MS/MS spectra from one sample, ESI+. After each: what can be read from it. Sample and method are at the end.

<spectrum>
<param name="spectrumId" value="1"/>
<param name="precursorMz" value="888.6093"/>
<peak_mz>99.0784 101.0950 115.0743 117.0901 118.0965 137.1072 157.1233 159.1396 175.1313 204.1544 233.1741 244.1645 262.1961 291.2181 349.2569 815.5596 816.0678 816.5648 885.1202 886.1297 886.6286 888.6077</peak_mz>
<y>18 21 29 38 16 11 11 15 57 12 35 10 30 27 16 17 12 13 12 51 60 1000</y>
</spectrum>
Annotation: By mass alone: 137.1072 C8H13N2+. Retention 8.5 min.

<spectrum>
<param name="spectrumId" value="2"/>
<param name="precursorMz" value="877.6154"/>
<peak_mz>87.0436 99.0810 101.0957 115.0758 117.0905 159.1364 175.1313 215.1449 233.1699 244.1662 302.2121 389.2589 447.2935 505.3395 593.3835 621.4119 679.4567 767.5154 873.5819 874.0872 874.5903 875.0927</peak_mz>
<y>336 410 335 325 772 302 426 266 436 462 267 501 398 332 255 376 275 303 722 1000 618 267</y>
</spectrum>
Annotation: By mass alone: 115.0758 C6H11O2+, 99.0810 C6H11O+, 87.0436 C4H7O2+. Retention 8.5 min.

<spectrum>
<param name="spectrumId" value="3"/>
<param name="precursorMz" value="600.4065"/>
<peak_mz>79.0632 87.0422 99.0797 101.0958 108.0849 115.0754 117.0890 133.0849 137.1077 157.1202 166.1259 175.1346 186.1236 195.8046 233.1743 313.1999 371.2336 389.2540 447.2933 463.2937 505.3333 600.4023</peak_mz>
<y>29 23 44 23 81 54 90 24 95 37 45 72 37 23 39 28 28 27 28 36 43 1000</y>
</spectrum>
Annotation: By mass alone: 137.1077 C8H13N2+, 115.0754 C6H11O2+. Retention 8.5 min.

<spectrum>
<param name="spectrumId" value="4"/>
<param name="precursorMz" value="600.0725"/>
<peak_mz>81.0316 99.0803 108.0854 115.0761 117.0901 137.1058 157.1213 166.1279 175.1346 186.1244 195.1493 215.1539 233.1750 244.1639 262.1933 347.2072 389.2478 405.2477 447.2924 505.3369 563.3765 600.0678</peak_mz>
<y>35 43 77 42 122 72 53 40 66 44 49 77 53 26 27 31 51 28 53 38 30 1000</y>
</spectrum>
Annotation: By mass alone: 115.0761 C6H11O2+, 99.0803 C6H11O+. Retention 8.5 min.

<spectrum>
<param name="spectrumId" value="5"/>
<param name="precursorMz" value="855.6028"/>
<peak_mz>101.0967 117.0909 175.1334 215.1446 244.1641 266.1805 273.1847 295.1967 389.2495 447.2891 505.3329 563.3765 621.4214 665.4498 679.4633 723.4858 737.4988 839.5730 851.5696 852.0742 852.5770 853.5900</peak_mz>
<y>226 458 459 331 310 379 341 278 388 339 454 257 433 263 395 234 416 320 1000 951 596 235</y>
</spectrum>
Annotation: By mass alone: 101.0967 C6H13O+. Retention 8.5 min.

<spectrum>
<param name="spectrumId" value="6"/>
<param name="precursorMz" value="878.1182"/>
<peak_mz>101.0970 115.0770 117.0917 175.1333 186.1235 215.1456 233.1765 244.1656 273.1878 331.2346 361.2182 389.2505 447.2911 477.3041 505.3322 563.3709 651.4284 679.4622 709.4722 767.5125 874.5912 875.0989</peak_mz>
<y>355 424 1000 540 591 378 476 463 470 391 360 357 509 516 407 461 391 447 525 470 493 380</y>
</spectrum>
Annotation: By mass alone: 117.0917 C6H13O2+. Retention 8.5 min.

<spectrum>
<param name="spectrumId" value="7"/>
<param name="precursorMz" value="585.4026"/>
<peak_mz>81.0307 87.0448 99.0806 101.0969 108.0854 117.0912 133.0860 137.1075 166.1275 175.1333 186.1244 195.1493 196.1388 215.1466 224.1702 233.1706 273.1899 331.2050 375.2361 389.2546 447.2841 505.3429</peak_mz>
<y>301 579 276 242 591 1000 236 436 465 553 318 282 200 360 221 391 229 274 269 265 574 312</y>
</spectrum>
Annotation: By mass alone: 137.1075 C8H13N2+, 133.0860 C6H13O3+, 117.0912 C6H13O2+, 101.0969 C6H13O+, 99.0806 C6H11O+, 87.0448 C4H7O2+. Retention 8.5 min.

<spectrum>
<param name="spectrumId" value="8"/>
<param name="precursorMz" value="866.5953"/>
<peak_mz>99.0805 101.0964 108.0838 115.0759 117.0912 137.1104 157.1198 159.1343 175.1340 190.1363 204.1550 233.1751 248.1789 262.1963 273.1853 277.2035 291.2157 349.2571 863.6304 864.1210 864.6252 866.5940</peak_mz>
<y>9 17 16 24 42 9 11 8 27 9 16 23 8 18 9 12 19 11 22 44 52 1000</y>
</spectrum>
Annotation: Ion formula probably C48H85NO10P+. This scan alone may not settle the call. Retention 8.6 min.

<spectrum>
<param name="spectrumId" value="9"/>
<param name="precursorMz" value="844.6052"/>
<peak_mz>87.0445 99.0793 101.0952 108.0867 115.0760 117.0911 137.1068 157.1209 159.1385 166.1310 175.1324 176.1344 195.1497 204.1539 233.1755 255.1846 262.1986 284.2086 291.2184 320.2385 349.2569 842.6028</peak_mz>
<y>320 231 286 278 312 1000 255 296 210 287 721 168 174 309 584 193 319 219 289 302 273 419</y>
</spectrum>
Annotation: By mass alone: 159.1385 C9H19O2+, 137.1068 C8H13N2+, 117.0911 C6H13O2+, 115.0760 C6H11O2+, 87.0445 C4H7O2+. Retention 8.6 min.

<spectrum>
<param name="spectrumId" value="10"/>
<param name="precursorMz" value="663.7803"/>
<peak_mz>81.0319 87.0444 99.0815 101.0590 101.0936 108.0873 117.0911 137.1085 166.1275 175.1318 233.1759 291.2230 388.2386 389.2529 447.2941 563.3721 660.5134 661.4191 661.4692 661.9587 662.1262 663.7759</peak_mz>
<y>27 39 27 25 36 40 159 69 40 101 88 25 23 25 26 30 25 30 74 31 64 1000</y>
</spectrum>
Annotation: By mass alone: 117.0911 C6H13O2+, 87.0444 C4H7O2+. Retention 8.6 min.

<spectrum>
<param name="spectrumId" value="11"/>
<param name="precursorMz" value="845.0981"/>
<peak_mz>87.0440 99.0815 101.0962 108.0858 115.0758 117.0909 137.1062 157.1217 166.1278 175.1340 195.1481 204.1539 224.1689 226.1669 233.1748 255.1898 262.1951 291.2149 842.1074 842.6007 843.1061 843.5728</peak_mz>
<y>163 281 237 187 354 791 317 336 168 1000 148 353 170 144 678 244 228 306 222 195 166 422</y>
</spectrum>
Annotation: By mass alone: 115.0758 C6H11O2+, 101.0962 C6H13O+, 87.0440 C4H7O2+. Retention 8.6 min.

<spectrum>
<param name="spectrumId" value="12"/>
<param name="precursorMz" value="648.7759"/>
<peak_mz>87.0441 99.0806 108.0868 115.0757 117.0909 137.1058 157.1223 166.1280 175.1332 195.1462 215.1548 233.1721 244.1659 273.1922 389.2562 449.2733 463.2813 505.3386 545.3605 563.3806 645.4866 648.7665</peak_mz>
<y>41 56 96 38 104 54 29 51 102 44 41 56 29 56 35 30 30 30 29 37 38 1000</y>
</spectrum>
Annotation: By mass alone: 115.0757 C6H11O2+, 99.0806 C6H11O+, 87.0441 C4H7O2+. Retention 8.6 min.

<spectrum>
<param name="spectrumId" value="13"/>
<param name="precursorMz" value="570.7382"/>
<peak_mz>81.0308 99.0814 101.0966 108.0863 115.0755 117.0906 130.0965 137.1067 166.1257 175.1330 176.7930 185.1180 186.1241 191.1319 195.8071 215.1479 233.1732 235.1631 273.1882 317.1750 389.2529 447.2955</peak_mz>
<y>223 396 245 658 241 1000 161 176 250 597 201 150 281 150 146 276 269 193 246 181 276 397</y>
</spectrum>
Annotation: By mass alone: 137.1067 C8H13N2+, 115.0755 C6H11O2+, 101.0966 C6H13O+. Retention 8.6 min.

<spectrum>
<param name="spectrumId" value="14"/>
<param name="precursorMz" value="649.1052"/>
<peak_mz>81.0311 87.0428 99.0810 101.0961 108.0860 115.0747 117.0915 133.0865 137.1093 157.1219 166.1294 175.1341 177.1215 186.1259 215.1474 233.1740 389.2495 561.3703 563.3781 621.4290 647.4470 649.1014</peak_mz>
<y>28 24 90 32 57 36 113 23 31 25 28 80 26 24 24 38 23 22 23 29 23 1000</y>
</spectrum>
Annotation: By mass alone: 133.0865 C6H13O3+, 117.0915 C6H13O2+, 101.0961 C6H13O+, 99.0810 C6H11O+. Retention 8.6 min.

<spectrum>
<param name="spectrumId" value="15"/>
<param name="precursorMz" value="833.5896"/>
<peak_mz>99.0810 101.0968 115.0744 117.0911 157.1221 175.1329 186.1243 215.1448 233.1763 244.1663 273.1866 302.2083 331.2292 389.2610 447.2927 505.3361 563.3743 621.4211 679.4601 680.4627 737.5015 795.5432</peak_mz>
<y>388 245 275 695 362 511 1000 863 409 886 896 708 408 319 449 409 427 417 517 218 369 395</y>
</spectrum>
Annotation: By mass alone: 117.0911 C6H13O2+, 101.0968 C6H13O+, 99.0810 C6H11O+. Retention 8.6 min.

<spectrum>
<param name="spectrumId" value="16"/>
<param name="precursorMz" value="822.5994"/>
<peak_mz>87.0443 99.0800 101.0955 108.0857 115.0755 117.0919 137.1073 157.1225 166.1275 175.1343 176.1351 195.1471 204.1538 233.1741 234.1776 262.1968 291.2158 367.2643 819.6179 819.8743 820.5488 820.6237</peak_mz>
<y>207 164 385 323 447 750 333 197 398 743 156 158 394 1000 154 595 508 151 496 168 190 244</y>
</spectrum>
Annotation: Ion formula probably C47H85NO8P+. This scan alone may not settle the call. Retention 8.6 min.

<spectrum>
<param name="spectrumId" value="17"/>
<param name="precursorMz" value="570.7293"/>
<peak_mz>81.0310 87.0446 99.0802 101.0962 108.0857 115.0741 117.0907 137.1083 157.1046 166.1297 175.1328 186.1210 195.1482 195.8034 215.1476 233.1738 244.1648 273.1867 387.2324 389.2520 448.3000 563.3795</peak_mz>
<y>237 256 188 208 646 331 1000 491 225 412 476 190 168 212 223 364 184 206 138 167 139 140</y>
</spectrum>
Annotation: By mass alone: 101.0962 C6H13O+, 87.0446 C4H7O2+. Retention 8.6 min.

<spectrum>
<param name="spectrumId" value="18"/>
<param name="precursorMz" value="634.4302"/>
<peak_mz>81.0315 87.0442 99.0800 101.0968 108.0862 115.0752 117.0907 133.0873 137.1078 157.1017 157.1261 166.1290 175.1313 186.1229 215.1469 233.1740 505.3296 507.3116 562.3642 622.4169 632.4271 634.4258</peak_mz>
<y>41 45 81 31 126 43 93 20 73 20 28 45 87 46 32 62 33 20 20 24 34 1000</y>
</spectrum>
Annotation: By mass alone: 157.1017 C12H13+, 137.1078 C8H13N2+, 101.0968 C6H13O+, 87.0442 C4H7O2+. Retention 8.6 min.

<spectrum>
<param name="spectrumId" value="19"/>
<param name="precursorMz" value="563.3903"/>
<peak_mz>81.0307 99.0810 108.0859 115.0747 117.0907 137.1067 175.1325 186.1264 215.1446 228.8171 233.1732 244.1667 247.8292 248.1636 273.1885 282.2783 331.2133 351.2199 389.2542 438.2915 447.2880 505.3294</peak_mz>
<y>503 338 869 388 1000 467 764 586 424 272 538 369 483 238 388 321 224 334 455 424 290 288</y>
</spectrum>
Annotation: By mass alone: 137.1067 C8H13N2+, 99.0810 C6H11O+. Retention 8.7 min.

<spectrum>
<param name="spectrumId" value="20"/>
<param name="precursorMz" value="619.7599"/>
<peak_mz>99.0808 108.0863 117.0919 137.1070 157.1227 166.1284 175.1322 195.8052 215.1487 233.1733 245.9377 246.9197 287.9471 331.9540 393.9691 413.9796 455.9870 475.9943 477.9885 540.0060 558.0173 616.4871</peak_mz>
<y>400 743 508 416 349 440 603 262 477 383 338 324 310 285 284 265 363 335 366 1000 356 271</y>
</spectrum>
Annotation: By mass alone: 157.1227 C9H17O2+, 137.1070 C8H13N2+, 99.0808 C6H11O+. Retention 8.7 min.

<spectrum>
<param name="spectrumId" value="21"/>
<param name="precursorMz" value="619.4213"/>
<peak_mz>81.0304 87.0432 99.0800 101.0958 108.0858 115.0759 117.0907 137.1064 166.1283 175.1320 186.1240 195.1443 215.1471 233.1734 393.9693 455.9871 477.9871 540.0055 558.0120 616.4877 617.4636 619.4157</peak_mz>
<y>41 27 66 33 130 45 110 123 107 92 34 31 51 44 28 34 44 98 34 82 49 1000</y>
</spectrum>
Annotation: By mass alone: 115.0759 C6H11O2+. Retention 8.7 min.

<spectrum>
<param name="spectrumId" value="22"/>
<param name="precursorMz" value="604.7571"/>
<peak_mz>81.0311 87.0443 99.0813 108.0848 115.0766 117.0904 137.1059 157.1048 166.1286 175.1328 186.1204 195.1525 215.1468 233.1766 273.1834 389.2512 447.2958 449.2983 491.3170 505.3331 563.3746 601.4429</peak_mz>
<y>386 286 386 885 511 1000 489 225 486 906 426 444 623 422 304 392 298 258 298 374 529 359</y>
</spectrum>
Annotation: By mass alone: 99.0813 C6H11O+, 87.0443 C4H7O2+. Retention 8.7 min.
